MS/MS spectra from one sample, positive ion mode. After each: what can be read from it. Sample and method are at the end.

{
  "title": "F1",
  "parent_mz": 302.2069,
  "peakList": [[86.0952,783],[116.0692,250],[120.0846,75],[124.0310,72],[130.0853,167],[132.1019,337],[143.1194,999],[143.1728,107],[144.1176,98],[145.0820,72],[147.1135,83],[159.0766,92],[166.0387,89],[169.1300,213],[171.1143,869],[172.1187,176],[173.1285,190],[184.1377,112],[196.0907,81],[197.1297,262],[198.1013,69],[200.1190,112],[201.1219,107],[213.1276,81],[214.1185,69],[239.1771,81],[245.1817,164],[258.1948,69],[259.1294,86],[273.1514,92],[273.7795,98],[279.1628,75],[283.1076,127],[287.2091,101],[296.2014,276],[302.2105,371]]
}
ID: Ion formula C14H28N3O4+; adduct and structure open. This scan alone may not settle the call. Retention 158 s.

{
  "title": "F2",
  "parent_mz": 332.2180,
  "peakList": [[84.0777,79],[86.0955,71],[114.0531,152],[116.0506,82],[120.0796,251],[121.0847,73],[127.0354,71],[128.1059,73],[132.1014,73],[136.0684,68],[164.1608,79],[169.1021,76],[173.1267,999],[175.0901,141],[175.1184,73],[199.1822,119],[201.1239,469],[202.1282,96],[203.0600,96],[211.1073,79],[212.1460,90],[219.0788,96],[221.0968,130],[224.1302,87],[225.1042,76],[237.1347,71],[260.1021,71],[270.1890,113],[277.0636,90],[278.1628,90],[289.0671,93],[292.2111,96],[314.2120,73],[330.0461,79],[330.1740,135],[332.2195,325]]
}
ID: Ion formula C15H30N3O5+; adduct and structure open. This scan alone may not settle the call. Much of the strong signal is not assigned to this ion. Retention 158 s.

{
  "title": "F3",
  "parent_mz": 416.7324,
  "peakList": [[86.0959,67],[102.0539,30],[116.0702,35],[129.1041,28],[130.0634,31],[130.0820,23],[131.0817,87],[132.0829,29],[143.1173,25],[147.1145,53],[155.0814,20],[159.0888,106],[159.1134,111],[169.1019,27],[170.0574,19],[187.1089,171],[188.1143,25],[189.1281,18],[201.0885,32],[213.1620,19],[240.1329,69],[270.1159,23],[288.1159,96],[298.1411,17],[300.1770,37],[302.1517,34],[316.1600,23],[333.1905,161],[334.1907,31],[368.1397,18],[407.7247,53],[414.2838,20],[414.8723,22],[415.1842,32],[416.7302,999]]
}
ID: Small ions: 155.0814 C7H11N2O2+, 143.1173 C7H15N2O+, 116.0702 C5H10NO2+, 86.0959 C5H12N+. Commonly read as 86.0959 (leucine or isoleucine immonium), though other structures fit. Formula: undetermined. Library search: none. Retention 160 s.

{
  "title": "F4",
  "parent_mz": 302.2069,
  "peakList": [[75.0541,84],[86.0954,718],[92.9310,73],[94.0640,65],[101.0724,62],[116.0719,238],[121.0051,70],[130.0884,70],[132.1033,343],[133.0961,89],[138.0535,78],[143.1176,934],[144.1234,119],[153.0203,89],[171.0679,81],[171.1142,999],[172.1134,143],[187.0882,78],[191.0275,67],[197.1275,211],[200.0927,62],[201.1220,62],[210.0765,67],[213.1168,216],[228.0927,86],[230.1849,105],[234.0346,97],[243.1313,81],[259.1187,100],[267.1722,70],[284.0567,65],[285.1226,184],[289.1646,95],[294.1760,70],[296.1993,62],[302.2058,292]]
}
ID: Ion formula C14H28N3O4+; adduct and structure open. This scan alone may not settle the call. Retention 160 s.

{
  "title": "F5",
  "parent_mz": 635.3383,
  "peakList": [[211.1472,55,"C16H19+"],[217.1177,246,"C9H17N2O4+"],[279.0992,50],[296.1620,45],[314.1705,999,"C14H24N3O5+"],[315.1731,111],[391.2323,65],[427.2538,145,"C20H35N4O6+"],[617.3365,91],[633.3395,54],[633.8356,60],[635.3376,829,"C30H47N6O9+ precursor"]]
}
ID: Ion C30H47N6O9+, likely [M+H]+ of C30H46N6O9; structure open. (p = 0.71). Retention 160 s.

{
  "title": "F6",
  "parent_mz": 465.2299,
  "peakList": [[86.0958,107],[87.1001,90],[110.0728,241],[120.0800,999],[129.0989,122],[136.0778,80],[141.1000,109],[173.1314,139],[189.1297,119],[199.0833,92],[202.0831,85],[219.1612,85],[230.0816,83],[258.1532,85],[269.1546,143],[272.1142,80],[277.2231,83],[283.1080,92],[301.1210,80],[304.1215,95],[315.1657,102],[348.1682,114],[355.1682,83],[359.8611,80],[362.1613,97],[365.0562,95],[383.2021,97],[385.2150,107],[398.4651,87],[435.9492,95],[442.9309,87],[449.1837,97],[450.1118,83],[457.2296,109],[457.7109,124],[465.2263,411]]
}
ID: Small ions: 173.1314 C13H17+, 120.0800 C8H10N+, 86.0958 C5H12N+. Commonly read as 120.0800 (phenylalanine immonium), though other structures fit. Formula: undetermined. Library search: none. Retention 162 s.

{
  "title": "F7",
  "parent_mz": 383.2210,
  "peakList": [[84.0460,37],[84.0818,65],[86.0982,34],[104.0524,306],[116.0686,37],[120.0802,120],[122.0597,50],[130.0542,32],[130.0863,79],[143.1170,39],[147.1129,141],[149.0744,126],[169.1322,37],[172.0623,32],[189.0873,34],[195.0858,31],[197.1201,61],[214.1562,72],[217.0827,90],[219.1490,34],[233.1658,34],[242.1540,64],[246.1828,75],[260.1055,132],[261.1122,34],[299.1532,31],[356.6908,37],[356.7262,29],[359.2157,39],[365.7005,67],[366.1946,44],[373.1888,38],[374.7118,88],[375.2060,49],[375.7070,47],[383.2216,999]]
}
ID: Losses from the precursor: NH3 to 366.1946. Small ions: 147.1129 C6H15N2O2+, 130.0863 C6H12NO2+, 122.0597 C7H8NO+, 120.0802 C8H10N+. Commonly read as 120.0802 (phenylalanine immonium), though other structures fit. Formula: undetermined. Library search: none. Retention 163 s.

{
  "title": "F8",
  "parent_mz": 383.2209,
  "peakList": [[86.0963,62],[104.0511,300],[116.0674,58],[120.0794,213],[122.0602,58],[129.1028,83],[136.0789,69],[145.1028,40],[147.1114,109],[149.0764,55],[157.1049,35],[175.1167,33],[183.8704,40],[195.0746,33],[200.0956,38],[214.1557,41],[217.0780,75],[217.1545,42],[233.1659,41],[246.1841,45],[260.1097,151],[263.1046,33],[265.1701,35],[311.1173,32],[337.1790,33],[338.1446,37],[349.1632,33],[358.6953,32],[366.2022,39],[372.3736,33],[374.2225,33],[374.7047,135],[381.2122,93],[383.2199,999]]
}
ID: Losses from the precursor: C2H6O to 337.1790. Small ions: 122.0602 C7H8NO+, 86.0963 C5H12N+. Commonly read as 86.0963 (leucine or isoleucine immonium), though other structures fit. Formula: undetermined. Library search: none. Retention 164 s.

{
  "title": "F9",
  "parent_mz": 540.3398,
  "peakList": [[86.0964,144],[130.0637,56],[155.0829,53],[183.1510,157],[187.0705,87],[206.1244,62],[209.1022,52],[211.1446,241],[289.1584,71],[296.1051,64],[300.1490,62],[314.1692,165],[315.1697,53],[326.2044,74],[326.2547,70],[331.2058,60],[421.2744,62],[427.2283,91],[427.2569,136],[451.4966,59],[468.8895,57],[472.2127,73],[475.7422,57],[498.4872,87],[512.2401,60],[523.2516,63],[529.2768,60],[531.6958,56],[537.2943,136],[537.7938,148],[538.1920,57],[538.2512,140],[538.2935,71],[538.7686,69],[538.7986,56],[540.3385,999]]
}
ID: Tentative composition C26H46N5O7+. This scan alone may not settle the call. Retention 165 s.

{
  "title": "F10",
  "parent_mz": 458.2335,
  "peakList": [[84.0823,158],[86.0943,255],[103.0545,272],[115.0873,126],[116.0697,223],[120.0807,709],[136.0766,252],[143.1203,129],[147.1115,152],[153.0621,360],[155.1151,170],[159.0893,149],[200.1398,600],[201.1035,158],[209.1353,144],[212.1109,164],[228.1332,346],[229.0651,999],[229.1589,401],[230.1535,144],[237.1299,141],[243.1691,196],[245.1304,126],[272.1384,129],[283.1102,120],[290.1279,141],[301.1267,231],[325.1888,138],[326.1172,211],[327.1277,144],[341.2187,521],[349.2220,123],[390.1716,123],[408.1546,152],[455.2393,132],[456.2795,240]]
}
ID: Losses from the precursor: C5H8 to 390.1716. Small ions: 120.0807 C8H10N+, 116.0697 C5H10NO2+, 103.0545 C8H7+. Commonly read as 120.0807 (phenylalanine immonium), though other structures fit. Formula: undetermined. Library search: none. Retention 166 s.

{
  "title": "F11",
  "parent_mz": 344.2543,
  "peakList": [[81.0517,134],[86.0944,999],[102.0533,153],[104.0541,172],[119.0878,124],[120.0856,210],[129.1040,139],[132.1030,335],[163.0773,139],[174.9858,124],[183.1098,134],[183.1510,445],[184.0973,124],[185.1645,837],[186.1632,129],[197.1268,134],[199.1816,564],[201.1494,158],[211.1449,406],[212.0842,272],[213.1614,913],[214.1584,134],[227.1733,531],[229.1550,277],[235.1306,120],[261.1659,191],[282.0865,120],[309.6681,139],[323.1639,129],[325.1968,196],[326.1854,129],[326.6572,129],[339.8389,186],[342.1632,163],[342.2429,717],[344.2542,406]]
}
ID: Ion formula C17H34N3O4+; adduct and structure open. This scan alone may not settle the call. Retention 166 s.

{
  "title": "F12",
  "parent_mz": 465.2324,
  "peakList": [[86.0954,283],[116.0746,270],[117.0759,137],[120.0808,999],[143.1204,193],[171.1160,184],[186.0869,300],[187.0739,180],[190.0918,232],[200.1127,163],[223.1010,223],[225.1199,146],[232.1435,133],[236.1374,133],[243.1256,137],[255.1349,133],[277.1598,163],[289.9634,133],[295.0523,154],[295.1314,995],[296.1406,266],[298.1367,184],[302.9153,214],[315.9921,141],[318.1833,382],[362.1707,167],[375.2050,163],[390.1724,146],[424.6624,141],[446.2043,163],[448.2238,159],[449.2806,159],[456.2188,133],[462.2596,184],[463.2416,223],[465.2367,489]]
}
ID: Small ions: 171.1160 C13H15+, 120.0808 C8H10N+. Commonly read as 120.0808 (phenylalanine immonium), though other structures fit. Formula: undetermined. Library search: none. Retention 167 s.

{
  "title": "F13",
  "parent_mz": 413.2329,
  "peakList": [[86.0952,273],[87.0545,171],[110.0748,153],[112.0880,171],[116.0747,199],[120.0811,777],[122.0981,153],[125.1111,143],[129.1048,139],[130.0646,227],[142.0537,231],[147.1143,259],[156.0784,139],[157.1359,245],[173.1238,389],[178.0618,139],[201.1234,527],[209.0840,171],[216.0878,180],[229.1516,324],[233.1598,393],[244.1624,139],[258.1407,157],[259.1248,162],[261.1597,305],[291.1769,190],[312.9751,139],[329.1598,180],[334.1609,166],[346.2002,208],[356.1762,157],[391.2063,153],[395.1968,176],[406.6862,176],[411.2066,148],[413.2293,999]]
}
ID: Small ions: 130.0646 C9H8N+, 120.0811 C8H10N+, 87.0545 C3H7N2O+. Commonly read as 130.0646 (indole methylene), 120.0811 (phenylalanine immonium), though other structures fit. Formula: undetermined. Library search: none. Retention 169 s.

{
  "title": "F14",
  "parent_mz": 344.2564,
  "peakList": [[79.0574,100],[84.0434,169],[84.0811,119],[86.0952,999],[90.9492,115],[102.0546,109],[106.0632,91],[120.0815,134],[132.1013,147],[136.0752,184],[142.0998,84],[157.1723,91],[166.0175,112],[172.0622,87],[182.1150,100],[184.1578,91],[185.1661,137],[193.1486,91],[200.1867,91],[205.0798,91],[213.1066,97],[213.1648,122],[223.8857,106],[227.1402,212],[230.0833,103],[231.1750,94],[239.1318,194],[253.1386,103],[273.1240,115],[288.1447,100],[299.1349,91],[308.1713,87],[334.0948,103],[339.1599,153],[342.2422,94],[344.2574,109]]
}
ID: Small ions: 136.0752 C8H10NO+, 102.0546 C4H8NO2+, 84.0811 C5H10N+. Commonly read as 136.0752 (tyrosine immonium), though other structures fit. Formula: undetermined. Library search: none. Retention 170 s.

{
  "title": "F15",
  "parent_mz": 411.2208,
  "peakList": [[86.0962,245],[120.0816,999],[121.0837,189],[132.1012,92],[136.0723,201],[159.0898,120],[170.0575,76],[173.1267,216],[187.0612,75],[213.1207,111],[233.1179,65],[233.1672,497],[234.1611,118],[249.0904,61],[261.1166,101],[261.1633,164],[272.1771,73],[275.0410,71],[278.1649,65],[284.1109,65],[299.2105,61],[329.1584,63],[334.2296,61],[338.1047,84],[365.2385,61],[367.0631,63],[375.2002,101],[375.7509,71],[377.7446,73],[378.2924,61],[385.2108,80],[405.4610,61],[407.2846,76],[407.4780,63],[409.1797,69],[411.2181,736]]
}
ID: Losses from the precursor: 2 H2O to 375.2002. Small ions: 86.0962 C5H12N+. Commonly read as 86.0962 (leucine or isoleucine immonium), though other structures fit. Formula: undetermined. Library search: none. Retention 171 s.

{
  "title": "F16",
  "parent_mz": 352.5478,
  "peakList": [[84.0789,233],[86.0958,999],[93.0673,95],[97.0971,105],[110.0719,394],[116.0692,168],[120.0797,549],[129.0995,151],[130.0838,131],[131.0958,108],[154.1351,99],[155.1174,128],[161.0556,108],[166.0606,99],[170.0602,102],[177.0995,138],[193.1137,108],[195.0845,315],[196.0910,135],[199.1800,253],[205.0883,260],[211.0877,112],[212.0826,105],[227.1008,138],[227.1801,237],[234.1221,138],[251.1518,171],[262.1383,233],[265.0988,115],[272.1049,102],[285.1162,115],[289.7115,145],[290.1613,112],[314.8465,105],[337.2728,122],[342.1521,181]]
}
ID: Small ions: 120.0797 C8H10N+, 86.0958 C5H12N+. Commonly read as 120.0797 (phenylalanine immonium), 86.0958 (leucine or isoleucine immonium), though other structures fit. Formula: undetermined. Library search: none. Retention 174 s.

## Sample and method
Species: Mus musculus
Instrument: maXis
Study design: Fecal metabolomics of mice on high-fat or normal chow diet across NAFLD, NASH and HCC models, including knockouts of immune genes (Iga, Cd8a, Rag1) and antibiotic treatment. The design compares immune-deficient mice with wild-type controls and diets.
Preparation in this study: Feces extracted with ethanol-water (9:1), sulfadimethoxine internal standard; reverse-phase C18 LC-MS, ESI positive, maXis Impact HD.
This injection: time: 11 months; extract: ethanol-water (9:1); material: feces; treatment: high-fat diet; method: reverse phase C18, ESI positive, maXis Impact HD; strain: C57Bl/6; antibiotics: none; health: HCC
Study: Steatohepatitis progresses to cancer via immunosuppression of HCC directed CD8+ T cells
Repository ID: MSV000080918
